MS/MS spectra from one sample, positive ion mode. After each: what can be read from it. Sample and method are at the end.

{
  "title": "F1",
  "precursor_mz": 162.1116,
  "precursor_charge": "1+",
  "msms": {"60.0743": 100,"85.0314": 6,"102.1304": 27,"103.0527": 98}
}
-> Best ion formula, uncertain: C7H16NO3+. This scan alone may not settle the call. Some main peaks are unassigned, so the spectrum may be mixed. Eluted at 1.9 min.

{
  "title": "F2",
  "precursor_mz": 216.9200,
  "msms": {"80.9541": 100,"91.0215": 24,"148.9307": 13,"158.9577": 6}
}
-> Likely inorganic or metal-containing ion. Eluted at 1.8 min.

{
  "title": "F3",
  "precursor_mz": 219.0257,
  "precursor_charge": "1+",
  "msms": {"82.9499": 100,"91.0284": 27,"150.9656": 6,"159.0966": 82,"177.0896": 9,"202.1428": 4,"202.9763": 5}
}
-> Likely inorganic or metal-containing ion. This scan alone may not settle the call. Eluted at 1.8 min.

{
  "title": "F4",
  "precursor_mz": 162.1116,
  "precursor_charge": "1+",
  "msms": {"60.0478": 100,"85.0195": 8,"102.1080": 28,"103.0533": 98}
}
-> Best ion formula, uncertain: C7H16NO3+. This scan alone may not settle the call. Some main peaks are unassigned, so the spectrum may be mixed. Eluted at 1.9 min.

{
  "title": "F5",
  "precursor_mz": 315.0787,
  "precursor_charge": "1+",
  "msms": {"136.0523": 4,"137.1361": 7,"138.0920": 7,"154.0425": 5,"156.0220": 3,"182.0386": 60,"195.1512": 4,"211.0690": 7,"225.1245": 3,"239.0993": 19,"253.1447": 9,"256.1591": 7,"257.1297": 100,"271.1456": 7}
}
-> Best ion formula, uncertain: C10H16N2NaO8+. This scan alone may not settle the call. Some main peaks are unassigned, so the spectrum may be mixed. Eluted at 1.9 min.

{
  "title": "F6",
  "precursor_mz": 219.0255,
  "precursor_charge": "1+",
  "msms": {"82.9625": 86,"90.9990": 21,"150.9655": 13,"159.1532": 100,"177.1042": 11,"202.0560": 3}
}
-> Likely inorganic or metal-containing ion. This scan alone may not settle the call. Eluted at 1.8 min.

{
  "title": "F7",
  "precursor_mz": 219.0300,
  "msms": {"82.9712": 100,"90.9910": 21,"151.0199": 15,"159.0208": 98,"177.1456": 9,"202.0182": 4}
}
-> Likely inorganic or metal-containing ion. This scan alone may not settle the call. Eluted at 1.7 min.

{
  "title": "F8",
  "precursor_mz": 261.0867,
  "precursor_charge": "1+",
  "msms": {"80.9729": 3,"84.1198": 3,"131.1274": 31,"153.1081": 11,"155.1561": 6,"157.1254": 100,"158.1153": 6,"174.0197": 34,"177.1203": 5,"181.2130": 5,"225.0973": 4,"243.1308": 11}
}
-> Composition C8H18N2NaO4S+; not identified further. This scan alone may not settle the call. Some main peaks are unassigned, so the spectrum may be mixed. Eluted at 1.9 min.

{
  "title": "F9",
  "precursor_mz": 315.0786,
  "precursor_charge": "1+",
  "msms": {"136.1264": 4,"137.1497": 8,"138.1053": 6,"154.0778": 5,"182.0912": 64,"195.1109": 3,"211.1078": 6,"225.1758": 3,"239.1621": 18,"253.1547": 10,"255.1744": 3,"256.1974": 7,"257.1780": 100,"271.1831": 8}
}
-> Best ion formula, uncertain: C10H16N2NaO8+. This scan alone may not settle the call. Some main peaks are unassigned, so the spectrum may be mixed. Eluted at 1.9 min.

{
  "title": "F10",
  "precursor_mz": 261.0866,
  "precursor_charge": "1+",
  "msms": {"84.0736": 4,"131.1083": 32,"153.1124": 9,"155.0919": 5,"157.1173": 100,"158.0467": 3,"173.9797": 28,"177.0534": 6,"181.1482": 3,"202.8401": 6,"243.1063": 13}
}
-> Best ion formula, uncertain: C8H18N2NaO4S+. This scan alone may not settle the call. Eluted at 1.8 min.

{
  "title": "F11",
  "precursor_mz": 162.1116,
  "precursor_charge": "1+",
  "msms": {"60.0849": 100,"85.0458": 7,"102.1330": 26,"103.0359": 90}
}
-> Composition C7H16NO3+; not identified further. This scan alone may not settle the call. Some main peaks are unassigned, so the spectrum may be mixed. Eluted at 1.9 min.

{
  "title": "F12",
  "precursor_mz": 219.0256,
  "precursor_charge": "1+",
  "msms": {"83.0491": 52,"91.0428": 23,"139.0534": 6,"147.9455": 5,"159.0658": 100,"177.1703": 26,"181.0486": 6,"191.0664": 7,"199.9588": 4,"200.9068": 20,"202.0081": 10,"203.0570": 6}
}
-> Likely inorganic or metal-containing ion. This scan alone may not settle the call. Eluted at 1.9 min.

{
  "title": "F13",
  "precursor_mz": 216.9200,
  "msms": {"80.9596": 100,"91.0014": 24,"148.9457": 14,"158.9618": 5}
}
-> Likely inorganic or metal-containing ion. This scan alone may not settle the call. Eluted at 1.7 min.

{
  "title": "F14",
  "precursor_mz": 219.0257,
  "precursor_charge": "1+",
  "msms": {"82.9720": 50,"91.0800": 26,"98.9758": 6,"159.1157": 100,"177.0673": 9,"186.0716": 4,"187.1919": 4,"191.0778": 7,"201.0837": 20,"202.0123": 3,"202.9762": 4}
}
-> Likely inorganic or metal-containing ion. This scan alone may not settle the call. Eluted at 1.9 min.

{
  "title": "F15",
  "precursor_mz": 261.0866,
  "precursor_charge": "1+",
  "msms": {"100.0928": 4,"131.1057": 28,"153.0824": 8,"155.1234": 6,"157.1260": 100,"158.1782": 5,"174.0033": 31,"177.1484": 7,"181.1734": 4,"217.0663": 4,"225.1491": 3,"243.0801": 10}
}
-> Composition C8H18N2NaO4S+; not identified further. This scan alone may not settle the call. Some main peaks are unassigned, so the spectrum may be mixed. Eluted at 1.8 min.

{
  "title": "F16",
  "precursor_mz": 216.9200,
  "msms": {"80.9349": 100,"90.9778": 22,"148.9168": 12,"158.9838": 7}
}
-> Likely inorganic or metal-containing ion. Eluted at 1.8 min.

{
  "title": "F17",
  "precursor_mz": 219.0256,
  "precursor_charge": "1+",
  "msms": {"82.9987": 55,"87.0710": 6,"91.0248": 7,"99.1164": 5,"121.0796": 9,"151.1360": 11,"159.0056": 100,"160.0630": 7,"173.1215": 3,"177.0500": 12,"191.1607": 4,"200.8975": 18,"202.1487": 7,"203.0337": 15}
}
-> Likely inorganic or metal-containing ion. This scan alone may not settle the call. Eluted at 1.9 min.

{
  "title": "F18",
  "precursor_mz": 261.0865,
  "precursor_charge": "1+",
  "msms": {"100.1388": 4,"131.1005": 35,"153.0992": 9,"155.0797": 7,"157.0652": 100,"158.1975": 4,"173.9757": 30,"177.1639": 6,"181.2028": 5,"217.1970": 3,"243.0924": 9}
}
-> [M+Na]+ of C8H18N2O4S, probably 4-(2-Hydroxyethyl)-1-piperazineethanesulfonic acid, O=S(=O)(O)CCN1CCN(CCO)CC1. Likely class: Diazinanes. This scan alone may not settle the call. Eluted at 1.8 min.
Annotated peaks: 153.0992 C6H14N2NaO+; 155.0797 C5H12N2NaO2+; 157.0652 C6H14NaOS+
Candidates for C8H18N2O4S [M+Na]+, with the chance of each: 4-(2-Hydroxyethyl)-1-piperazineethanesulfonic acid, O=S(=O)(O)CCN1CCN(CCO)CC1 (88%); not listed (12%)

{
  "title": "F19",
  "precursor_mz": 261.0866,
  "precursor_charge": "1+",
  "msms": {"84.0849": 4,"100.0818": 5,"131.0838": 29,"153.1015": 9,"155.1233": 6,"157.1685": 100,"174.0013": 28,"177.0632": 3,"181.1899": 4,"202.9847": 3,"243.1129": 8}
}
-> Composition C8H18N2NaO4S+; not identified further. This scan alone may not settle the call. Some main peaks are unassigned, so the spectrum may be mixed. Eluted at 1.8 min.

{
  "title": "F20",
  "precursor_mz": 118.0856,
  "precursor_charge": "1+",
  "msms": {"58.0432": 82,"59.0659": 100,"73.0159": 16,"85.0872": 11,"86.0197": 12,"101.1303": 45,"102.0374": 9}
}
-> Best ion formula, uncertain: C5H12NO2+. Some main peaks are unassigned, so the spectrum may be mixed. Eluted at 1.9 min.

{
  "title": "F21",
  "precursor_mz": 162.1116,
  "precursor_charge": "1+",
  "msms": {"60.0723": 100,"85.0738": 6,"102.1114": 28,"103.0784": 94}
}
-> Best ion formula, uncertain: C7H16NO3+. This scan alone may not settle the call. Some main peaks are unassigned, so the spectrum may be mixed. Eluted at 1.9 min.

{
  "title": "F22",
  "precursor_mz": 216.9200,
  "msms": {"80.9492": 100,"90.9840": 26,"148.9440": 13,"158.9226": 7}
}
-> Likely inorganic or metal-containing ion. Eluted at 1.7 min.

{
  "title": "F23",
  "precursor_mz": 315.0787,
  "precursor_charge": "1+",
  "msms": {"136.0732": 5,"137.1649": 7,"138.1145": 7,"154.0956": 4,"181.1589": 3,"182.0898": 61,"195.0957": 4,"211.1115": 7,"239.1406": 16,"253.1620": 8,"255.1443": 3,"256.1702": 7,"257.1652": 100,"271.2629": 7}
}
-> Best ion formula, uncertain: C10H16N2NaO8+. This scan alone may not settle the call. Some main peaks are unassigned, so the spectrum may be mixed. Eluted at 1.9 min.

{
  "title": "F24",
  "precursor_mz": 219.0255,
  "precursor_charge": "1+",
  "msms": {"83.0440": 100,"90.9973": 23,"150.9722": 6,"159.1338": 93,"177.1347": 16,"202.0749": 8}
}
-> Likely inorganic or metal-containing ion. This scan alone may not settle the call. Eluted at 1.8 min.

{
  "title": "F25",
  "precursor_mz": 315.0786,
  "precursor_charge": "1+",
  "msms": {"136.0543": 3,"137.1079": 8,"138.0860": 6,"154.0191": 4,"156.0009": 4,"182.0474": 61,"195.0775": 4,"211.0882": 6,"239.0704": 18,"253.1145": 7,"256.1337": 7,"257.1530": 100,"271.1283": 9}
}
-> Composition C10H16N2NaO8+; not identified further. This scan alone may not settle the call. Some main peaks are unassigned, so the spectrum may be mixed. Eluted at 1.9 min.

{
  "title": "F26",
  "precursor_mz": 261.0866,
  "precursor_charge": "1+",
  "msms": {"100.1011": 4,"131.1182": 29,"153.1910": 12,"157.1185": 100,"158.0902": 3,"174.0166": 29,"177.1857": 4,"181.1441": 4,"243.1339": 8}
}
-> Composition C8H18N2NaO4S+; not identified further. This scan alone may not settle the call. Eluted at 1.8 min.

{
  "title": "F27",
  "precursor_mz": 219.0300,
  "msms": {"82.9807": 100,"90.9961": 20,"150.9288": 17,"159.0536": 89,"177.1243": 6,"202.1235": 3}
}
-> Likely inorganic or metal-containing ion. This scan alone may not settle the call. Eluted at 1.8 min.

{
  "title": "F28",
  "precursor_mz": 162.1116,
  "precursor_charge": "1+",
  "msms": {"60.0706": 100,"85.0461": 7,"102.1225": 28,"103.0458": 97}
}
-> Best ion formula, uncertain: C7H16NO3+. This scan alone may not settle the call. Some main peaks are unassigned, so the spectrum may be mixed. Eluted at 1.9 min.

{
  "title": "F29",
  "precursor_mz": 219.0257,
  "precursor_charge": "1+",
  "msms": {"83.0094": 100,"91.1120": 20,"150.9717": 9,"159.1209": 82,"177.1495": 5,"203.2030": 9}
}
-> Likely inorganic or metal-containing ion. This scan alone may not settle the call. Eluted at 1.8 min.

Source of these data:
Species: Homo sapiens
MS platform: LTQ Orbitrap Velos (Thermo Scientific)
Material: maternal plasma
Dataset: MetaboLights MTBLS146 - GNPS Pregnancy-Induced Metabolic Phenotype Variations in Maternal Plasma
